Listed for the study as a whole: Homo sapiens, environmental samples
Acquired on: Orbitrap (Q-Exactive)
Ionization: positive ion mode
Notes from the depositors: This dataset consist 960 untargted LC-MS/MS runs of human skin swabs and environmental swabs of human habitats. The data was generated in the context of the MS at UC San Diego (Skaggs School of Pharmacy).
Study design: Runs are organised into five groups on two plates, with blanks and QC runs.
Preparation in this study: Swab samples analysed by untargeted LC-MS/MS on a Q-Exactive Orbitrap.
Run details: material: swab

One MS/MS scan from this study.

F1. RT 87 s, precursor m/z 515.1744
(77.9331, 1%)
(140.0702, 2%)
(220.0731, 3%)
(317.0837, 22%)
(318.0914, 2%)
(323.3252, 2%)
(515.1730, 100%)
Best ion formula, uncertain: C21H32NaO13+. A better scan would help confirm this. Estimated probability 0.81.
Ranked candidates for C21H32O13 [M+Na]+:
COc1cc(COC2OC(COC3OCC(O)(CO)C3O)C(O)C(O)C2O)cc(OC)c1OC, p=0.20
none of these, p=0.80
Peak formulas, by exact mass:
220.0731: C12H12O4+•
317.0837: C11H18NaO9+
515.1730: precursor
